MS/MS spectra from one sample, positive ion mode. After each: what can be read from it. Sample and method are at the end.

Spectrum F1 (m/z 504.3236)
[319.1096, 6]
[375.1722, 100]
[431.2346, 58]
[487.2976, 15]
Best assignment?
Ion formula probably C29H47NO4P+. Retention 5.4 min.
Peaks: 319.1096: C17H20O4P+ (loss of C12H27N); 375.1722: C21H28O4P+ (loss of C8H19N); 431.2346: C25H36O4P+ (loss of C4H11N); 487.2976: C29H44O4P+ (loss of NH3)
Chance of each structure for C29H43O4P [M+NH4]+: CC(C)(C)c1cc2c(c(C(C)(C)C)c1)OP(=O)(O)Oc1c(cc(C(C)(C)C)cc1C(C)(C)C)C2, p=0.47; none of these, p=0.53

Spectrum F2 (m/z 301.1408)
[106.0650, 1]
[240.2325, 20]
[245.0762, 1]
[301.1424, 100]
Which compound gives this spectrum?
Ion formula probably C16H22NaO4+. Retention 5.4 min.

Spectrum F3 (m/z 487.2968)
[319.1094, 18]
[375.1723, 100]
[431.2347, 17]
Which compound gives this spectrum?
[M+H]+ of C29H43O4P; best candidate, uncertain: CC(C)(C)c1cc2c(c(C(C)(C)C)c1)OP(=O)(O)Oc1c(cc(C(C)(C)C)cc1C(C)(C)C)C2. Class: Organic phosphoric acids and derivatives. Retention 5.5 min.
Peaks: 319.1094: C17H20O4P+ (loss of C12H24); 375.1723: C21H28O4P+ (loss of C8H16); 431.2347: C25H36O4P+ (loss of C4H8)
Chance of each structure for C29H43O4P [M+H]+: CC(C)(C)c1cc2c(c(C(C)(C)C)c1)OP(=O)(O)Oc1c(cc(C(C)(C)C)cc1C(C)(C)C)C2, p=0.54; CC(C)(C)c1ccc2c(C(C)(C)C)c1Cc1c(C(C)(C)C)ccc(c1C(C)(C)C)OP(=O)(O)O2, p=0.04; COP1(=O)Oc2c(cc(C(C)(C)C)cc2C(C)(C)C)-c2cc(C(C)(C)C)cc(C(C)(C)C)c2O1, p=0.04; CC(C)(C)c1cc2c(c(C(C)(C)C)c1)Cc1c(cc(C(C)(C)C)cc1C(C)(C)C)OP(=O)(O)O2, p=0.04; none of these, p=0.34

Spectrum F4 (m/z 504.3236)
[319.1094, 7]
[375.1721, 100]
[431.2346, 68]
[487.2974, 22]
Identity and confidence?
Ion formula probably C29H47NO4P+. Retention 5.6 min.
Peaks: 319.1094: C17H20O4P+ (loss of C12H27N); 375.1721: C21H28O4P+ (loss of C8H19N); 431.2346: C25H36O4P+ (loss of C4H11N); 487.2974: C29H44O4P+ (loss of NH3)
Chance of each structure for C29H43O4P [M+NH4]+: CC(C)(C)c1cc2c(c(C(C)(C)C)c1)OP(=O)(O)Oc1c(cc(C(C)(C)C)cc1C(C)(C)C)C2, p=0.47; none of these, p=0.53

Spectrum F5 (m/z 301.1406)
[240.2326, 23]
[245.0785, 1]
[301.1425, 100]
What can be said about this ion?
Ion formula C16H22NaO4+; adduct and structure open. Another ion of the same compound would help confirm this. Retention 5.7 min.

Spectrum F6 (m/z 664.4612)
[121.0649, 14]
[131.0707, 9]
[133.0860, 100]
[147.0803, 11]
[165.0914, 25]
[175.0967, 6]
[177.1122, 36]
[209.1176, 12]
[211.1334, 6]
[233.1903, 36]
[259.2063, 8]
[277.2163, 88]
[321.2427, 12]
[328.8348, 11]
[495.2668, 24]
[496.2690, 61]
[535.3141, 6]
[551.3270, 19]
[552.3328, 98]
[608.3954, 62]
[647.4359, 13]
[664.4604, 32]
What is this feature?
Ion formula probably C34H66NO11+. Retention 5.8 min.
Peaks: 121.0649: C8H9O+; 131.0707: C6H11O3+; 133.0860: C6H13O3+; 147.0803: C10H11O+; 165.0914: C10H13O2+; 175.0967: C8H15O4+; 177.1122: C8H17O4+; 209.1176: C12H17O3+; 211.1334: C12H19O3+; 233.1903: C16H25O+; 259.2063: C18H27O+; 277.2163: C18H29O2+; 321.2427: C20H33O3+; 647.4359: C34H63O11+ (loss of NH3); 664.4604: C34H66NO11+ precursor

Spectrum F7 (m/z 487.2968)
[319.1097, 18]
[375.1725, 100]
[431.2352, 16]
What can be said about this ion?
[M+H]+ of C29H43O4P; best candidate, uncertain: CC(C)(C)c1cc2c(c(C(C)(C)C)c1)OP(=O)(O)Oc1c(cc(C(C)(C)C)cc1C(C)(C)C)C2. Class: Organic phosphoric acids and derivatives. Retention 5.8 min.
Peaks: 319.1097: C17H20O4P+ (loss of C12H24); 375.1725: C21H28O4P+ (loss of C8H16); 431.2352: C25H36O4P+ (loss of C4H8)
Chance of each structure for C29H43O4P [M+H]+: CC(C)(C)c1cc2c(c(C(C)(C)C)c1)OP(=O)(O)Oc1c(cc(C(C)(C)C)cc1C(C)(C)C)C2, p=0.54; CC(C)(C)c1ccc2c(C(C)(C)C)c1Cc1c(C(C)(C)C)ccc(c1C(C)(C)C)OP(=O)(O)O2, p=0.04; COP1(=O)Oc2c(cc(C(C)(C)C)cc2C(C)(C)C)-c2cc(C(C)(C)C)cc(C(C)(C)C)c2O1, p=0.04; CC(C)(C)c1cc2c(c(C(C)(C)C)c1)Cc1c(cc(C(C)(C)C)cc1C(C)(C)C)OP(=O)(O)O2, p=0.04; none of these, p=0.34

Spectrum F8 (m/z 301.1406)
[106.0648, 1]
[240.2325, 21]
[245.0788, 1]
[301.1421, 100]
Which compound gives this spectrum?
Ion formula probably C16H22NaO4+. Retention 5.9 min.

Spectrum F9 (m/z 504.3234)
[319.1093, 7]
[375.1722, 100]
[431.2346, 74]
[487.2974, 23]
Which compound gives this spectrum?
Ion formula probably C29H47NO4P+. Retention 6.0 min.
Peaks: 319.1093: C17H20O4P+ (loss of C12H27N); 375.1722: C21H28O4P+ (loss of C8H19N); 431.2346: C25H36O4P+ (loss of C4H11N); 487.2974: C29H44O4P+ (loss of NH3)
Chance of each structure for C29H43O4P [M+NH4]+: CC(C)(C)c1cc2c(c(C(C)(C)C)c1)OP(=O)(O)Oc1c(cc(C(C)(C)C)cc1C(C)(C)C)C2, p=0.47; none of these, p=0.53

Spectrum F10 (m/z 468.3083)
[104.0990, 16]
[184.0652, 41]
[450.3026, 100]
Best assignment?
Ion formula probably C22H47NO7P+. Retention 6.2 min.

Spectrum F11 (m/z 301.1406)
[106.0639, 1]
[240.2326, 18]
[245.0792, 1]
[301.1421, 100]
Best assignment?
Ion formula probably C16H22NaO4+. Retention 6.3 min.

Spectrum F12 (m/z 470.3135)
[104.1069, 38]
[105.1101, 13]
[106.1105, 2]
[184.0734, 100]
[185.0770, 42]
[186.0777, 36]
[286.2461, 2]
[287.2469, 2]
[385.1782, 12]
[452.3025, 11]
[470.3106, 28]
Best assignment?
Precursor loses H2O to 452.3025. Small ions: 104.1069 C5H14NO+. Often a marker: 104.1069 (choline); isomers are possible. No formula scored well. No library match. Retention 6.3 min.

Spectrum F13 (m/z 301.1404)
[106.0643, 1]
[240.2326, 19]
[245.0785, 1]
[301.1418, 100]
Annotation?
Ion formula probably C16H22NaO4+. Retention 6.6 min.

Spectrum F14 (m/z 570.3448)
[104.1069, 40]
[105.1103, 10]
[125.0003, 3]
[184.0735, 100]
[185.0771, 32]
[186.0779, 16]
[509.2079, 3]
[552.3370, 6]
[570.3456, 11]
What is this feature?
Likely the lipid LPC 22:6 (C30H50NO7P, [M+H]+). The selected precursor is its M+2 isotope peak. Retention 6.6 min.

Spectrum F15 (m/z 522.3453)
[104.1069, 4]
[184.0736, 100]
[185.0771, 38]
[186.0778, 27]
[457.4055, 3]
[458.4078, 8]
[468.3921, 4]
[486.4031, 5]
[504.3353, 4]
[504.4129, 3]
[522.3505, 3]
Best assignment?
Ion formula probably C26H51NO7P+. The selected precursor is its M+2 isotope peak. Retention 6.7 min.

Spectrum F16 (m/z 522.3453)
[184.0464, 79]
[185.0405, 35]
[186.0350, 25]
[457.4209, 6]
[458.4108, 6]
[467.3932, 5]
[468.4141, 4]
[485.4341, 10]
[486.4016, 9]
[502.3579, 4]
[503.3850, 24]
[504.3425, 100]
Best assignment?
Ion formula probably C26H51NO7P+. The selected precursor is its M+2 isotope peak. Retention 6.7 min.

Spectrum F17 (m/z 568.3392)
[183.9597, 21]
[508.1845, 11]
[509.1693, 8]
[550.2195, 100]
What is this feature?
Ion formula C30H51NO7P+; adduct and structure open. This scan alone may not settle the call. Much of the strong signal is not assigned to this ion. Retention 6.7 min.

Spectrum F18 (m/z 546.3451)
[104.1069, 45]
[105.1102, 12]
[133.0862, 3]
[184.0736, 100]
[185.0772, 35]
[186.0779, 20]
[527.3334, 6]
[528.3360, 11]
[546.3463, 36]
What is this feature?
Precursor loses H2O to 528.3360. Small ions: 104.1069 C5H14NO+. Often a marker: 104.1069 (choline); isomers are possible. No formula scored well. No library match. Retention 6.7 min.

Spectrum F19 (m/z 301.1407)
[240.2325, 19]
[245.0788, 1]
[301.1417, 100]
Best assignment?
Ion formula probably C16H22NaO4+. This scan alone may not settle the call. Retention 6.8 min.

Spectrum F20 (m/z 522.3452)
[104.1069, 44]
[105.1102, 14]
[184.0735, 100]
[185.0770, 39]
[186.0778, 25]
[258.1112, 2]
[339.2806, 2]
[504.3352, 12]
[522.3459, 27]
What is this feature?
A weak lead: LPC 18:2, C26H50NO7P, [M+H]+. The selected precursor is its M+2 isotope peak. Retention 6.8 min.

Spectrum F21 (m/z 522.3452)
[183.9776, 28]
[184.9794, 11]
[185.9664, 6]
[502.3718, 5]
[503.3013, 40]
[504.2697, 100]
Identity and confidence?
Ion formula probably C26H51NO7P+. The selected precursor is its M+2 isotope peak. Retention 6.8 min.

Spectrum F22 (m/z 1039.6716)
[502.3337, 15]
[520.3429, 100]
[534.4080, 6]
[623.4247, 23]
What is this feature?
Ion formula probably C52H101N2O14P2+. This scan alone may not settle the call. Much of the strong signal is not assigned to this ion. Retention 6.8 min.

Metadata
Acquired on: LTQ Velos ETD
Method: LC-MS/MS lipidomics positive mode
Run type: pooled QC
Project: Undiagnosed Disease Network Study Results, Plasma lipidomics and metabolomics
